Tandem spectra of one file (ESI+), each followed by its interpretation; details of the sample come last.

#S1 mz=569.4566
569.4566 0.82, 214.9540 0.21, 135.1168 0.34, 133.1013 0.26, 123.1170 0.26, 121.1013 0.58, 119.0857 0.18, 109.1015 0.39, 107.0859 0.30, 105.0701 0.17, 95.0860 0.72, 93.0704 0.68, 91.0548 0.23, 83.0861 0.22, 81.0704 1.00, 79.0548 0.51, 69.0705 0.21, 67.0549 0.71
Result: Fragments: 121.1013 C9H13+, 95.0860 C7H11+, 93.0704 C7H9+, 81.0704 C6H9+, 79.0548 C6H7+, 67.0549 C5H7+. Ion formula probably C37H61O4+. It comes off at 785 s.

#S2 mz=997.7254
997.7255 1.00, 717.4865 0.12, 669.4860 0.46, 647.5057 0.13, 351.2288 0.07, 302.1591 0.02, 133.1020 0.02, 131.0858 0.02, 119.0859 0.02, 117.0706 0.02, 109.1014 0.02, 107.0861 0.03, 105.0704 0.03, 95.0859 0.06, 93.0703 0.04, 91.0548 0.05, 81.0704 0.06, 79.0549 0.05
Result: Peaks explained: 717.4865 C47H66NaO4+, 669.4860 C43H66NaO4+. Ion formula probably C65H98NaO6+. It comes off at 788 s.

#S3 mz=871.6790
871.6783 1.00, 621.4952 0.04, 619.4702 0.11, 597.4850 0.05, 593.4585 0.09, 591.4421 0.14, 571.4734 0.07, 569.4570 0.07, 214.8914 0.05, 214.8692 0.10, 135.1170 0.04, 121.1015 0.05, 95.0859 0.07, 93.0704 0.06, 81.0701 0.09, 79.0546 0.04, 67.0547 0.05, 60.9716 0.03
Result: Fragments: 619.4702 C39H64NaO4+, 95.0859 C7H11+, 81.0701 C6H9+. Ion formula probably C55H92NaO6+. It comes off at 785 s.

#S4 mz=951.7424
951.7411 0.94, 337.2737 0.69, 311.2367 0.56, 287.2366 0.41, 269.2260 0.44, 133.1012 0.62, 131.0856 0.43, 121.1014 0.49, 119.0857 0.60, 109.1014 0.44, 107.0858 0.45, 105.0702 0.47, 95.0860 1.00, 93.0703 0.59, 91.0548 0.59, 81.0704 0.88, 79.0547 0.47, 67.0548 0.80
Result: Fragments with one fitting formula: 133.1012 C10H13+, 121.1014 C9H13+, 119.0857 C9H11+, 95.0860 C7H11+, 93.0703 C7H9+, 91.0548 C7H7+, 81.0704 C6H9+, 67.0548 C5H7+. Possible markers: 91.0548 (benzyl or tropylium). It comes off at 800 s.

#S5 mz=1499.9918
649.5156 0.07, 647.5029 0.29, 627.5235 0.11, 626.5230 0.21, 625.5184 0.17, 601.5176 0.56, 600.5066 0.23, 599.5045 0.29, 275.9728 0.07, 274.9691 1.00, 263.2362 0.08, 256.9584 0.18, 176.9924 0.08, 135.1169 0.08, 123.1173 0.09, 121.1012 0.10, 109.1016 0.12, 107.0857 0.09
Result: Ion formula probably C83H144NaO17P2+. What was isolated is the M+2 isotope of that ion. It comes off at 800 s.

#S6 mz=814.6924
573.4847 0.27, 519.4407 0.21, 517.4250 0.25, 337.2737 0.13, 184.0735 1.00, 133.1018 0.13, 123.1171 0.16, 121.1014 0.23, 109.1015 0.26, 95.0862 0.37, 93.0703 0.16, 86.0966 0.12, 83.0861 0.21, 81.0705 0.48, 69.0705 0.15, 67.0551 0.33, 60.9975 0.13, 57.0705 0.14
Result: Fragments with one fitting formula: 123.1171 C9H15+, 121.1014 C9H13+, 109.1015 C8H13+, 95.0862 C7H11+, 93.0703 C7H9+, 83.0861 C6H11+, 81.0705 C6H9+, 67.0551 C5H7+. It comes off at 784 s.

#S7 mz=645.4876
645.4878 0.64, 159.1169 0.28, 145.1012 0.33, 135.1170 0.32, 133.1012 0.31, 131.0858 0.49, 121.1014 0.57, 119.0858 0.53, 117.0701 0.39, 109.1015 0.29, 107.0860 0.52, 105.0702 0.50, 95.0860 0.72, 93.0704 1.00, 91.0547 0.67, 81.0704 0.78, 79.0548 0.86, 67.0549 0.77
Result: Fragments with one fitting formula: 121.1014 C9H13+, 119.0858 C9H11+, 95.0860 C7H11+, 93.0704 C7H9+, 91.0547 C7H7+, 81.0704 C6H9+, 79.0548 C6H7+, 67.0549 C5H7+. Possible markers: 91.0547 (benzyl or tropylium). It comes off at 788 s.

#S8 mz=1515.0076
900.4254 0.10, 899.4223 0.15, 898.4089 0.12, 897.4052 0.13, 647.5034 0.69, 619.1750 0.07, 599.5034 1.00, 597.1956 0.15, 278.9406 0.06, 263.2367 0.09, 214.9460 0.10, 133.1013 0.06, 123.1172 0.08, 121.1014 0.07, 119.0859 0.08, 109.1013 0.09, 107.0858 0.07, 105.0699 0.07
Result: Main product ions: 123.1172 C9H15+, 119.0859 C9H11+, 109.1013 C8H13+. Ion formula probably C85H146NO17P2+. Much of the strong signal is not assigned to this ion. It comes off at 783 s.

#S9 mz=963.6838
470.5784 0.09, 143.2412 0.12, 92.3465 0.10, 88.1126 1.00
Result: Ion formula probably C61H96KO6+. This ion alone may not settle the call. Much of the strong signal is not assigned to this ion. It comes off at 788 s.

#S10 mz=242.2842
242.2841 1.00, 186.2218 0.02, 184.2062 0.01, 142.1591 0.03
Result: Fragment formulas: 186.2218 C12H28N+, 184.2062 C12H26N+, 142.1591 C9H20N+. [M]+ of C16H36N; probably Tetrabutylammonium, CCCC[N+](CCCC)(CCCC)CCCC or a near isomer. Class: Organonitrogen compounds. It comes off at 785 s.
Possible structures for C16H36N [M]+ (probability): Tetrabutylammonium, CCCC[N+](CCCC)(CCCC)CCCC (0.48) | not listed (0.52)

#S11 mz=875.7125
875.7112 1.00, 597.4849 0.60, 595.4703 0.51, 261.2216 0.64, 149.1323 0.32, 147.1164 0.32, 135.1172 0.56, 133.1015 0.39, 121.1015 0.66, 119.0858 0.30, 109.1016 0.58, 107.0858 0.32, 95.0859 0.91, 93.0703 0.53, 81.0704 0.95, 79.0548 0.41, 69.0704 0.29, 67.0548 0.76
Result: Ion formula probably C57H95O6+. It comes off at 787 s.

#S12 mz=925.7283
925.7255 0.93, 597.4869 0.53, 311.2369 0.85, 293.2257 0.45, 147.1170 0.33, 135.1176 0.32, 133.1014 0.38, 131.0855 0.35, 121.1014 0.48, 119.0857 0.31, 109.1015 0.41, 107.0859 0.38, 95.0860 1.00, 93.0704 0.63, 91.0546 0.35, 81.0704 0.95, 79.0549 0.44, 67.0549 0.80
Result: Fragments with one fitting formula: 121.1014 C9H13+, 109.1015 C8H13+, 107.0859 C8H11+, 95.0860 C7H11+, 93.0704 C7H9+, 81.0704 C6H9+, 79.0549 C6H7+, 67.0549 C5H7+. It comes off at 787 s.

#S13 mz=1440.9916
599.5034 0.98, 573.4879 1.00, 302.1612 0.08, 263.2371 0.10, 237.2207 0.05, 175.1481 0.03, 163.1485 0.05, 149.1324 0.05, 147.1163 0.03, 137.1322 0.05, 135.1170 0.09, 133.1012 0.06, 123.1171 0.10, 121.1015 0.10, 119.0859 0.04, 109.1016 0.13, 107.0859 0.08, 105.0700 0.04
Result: Fragment formulas: 263.2371 C18H31O+, 123.1171 C9H15+, 121.1015 C9H13+, 109.1016 C8H13+. Ion formula probably C79H144NO17P2+. Much of the strong signal is not assigned to this ion. It comes off at 792 s.

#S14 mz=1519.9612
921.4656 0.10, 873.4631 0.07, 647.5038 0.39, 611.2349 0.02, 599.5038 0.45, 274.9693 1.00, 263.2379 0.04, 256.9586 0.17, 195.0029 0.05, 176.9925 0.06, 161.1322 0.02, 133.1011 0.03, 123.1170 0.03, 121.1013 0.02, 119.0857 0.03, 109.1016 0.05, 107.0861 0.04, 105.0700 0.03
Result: Main product ions: 274.9693 C3H10NaO9P2+, 256.9586 C3H8NaO8P2+. Likely the lipid CL 76:12 (C85H142O17P2, [M+Na]+). It comes off at 784 s.

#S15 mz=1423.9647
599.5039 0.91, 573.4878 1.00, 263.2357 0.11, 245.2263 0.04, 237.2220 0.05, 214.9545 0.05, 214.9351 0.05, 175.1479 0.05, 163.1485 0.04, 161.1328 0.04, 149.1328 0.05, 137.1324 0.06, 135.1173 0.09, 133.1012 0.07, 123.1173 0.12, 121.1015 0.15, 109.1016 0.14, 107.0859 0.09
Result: Assigned ions: 135.1173 C10H15+, 133.1012 C10H13+, 123.1173 C9H15+, 121.1015 C9H13+, 109.1016 C8H13+, 107.0859 C8H11+. Composition C79H141O17P2+; not identified further. Much of the strong signal is not assigned to this ion. It comes off at 795 s.

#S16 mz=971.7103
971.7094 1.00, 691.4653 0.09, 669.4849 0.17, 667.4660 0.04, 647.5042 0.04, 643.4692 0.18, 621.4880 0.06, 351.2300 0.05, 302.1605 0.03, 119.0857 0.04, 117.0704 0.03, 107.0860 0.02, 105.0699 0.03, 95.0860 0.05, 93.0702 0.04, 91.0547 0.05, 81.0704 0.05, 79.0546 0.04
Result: Peaks explained: 351.2300 C22H32NaO2+, 95.0860 C7H11+, 93.0702 C7H9+, 91.0547 C7H7+, 81.0704 C6H9+, 79.0546 C6H7+. Composition C63H96NaO6+; not identified further. Class: Glycerolipids. It comes off at 780 s.

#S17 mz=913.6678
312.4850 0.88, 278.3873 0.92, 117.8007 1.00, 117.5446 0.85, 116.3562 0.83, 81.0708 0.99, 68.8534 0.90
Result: Ion formula probably C57H94KO6+. This ion alone may not settle the call. Much of the strong signal is not assigned to this ion. It comes off at 788 s.

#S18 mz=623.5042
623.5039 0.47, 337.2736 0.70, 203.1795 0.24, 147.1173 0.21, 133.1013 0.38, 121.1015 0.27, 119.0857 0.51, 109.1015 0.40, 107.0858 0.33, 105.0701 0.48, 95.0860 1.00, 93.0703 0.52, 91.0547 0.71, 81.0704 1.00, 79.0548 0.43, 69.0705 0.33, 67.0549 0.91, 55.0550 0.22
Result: Fragment formulas: 337.2736 C21H37O3+, 95.0860 C7H11+, 93.0703 C7H9+, 91.0547 C7H7+, 81.0704 C6H9+, 67.0549 C5H7+. Ion formula probably C41H67O4+. It comes off at 791 s.

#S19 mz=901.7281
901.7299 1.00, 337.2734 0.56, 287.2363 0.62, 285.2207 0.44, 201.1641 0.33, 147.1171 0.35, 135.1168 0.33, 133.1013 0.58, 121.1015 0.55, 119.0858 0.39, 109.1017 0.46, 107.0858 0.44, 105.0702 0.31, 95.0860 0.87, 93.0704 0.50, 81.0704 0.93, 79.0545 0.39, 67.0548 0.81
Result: Ion formula probably C59H97O6+. It comes off at 797 s.

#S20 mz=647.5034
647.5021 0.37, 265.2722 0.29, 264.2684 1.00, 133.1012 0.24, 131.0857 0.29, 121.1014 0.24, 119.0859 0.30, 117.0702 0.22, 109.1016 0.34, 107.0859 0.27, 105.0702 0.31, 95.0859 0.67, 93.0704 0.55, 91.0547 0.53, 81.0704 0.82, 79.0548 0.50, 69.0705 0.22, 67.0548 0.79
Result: Fragments: 95.0859 C7H11+, 81.0704 C6H9+, 67.0548 C5H7+. Ion formula probably C43H67O4+. It comes off at 784 s.

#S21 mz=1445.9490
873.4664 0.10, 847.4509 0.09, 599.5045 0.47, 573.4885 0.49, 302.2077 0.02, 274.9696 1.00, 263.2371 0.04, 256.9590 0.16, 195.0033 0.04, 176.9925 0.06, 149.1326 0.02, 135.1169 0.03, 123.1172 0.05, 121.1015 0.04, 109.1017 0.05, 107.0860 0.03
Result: Fragments: 274.9696 C3H10NaO9P2+, 256.9590 C3H8NaO8P2+, 176.9925 C3H7NaO5P+. Ion formula probably C79H140NaO17P2+. Class: Glycerophospholipids. It comes off at 793 s.

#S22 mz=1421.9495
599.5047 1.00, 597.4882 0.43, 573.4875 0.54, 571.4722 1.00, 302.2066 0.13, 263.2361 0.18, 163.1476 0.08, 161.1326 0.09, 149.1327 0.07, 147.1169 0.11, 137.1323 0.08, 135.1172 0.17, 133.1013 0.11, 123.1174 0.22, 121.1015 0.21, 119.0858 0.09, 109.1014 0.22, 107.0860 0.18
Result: Fragments: 147.1169 C11H15+, 135.1172 C10H15+, 123.1174 C9H15+, 121.1015 C9H13+, 109.1014 C8H13+, 107.0860 C8H11+. Composition C79H139O17P2+; not identified further. Much of the strong signal is not assigned to this ion. It comes off at 783 s.

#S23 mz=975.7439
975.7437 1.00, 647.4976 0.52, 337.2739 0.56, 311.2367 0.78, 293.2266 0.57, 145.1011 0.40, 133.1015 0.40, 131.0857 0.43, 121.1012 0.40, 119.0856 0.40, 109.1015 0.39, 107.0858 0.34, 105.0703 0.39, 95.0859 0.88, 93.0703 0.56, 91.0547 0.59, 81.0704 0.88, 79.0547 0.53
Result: Ion formula probably C65H99O6+. It comes off at 789 s.

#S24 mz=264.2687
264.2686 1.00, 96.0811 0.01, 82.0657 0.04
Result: Composition C18H34N+; not identified further. It comes off at 777 s.

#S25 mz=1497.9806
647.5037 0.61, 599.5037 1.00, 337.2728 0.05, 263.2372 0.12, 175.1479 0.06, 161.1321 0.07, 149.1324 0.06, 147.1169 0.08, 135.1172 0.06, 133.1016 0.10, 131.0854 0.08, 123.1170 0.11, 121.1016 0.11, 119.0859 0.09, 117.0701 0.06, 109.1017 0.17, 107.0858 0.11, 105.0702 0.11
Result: Fragments: 263.2372 C18H31O+, 121.1016 C9H13+, 109.1017 C8H13+. Composition C85H143O17P2+; not identified further. Much of the strong signal is not assigned to this ion. It comes off at 783 s.

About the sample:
Organism or sample type: Mus musculus
Instrument: Thermo Q Exactive HF-X Orbitrap
Study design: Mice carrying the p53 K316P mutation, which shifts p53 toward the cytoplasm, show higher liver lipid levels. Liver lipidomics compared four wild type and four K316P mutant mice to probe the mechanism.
Run details: strain: C57BL/6J; extract: water/methanol/MTBE liquid-liquid partition; method: reversed phase C18 lipidomics, positive/negative switching; material: liver; genotype: wild type
Title: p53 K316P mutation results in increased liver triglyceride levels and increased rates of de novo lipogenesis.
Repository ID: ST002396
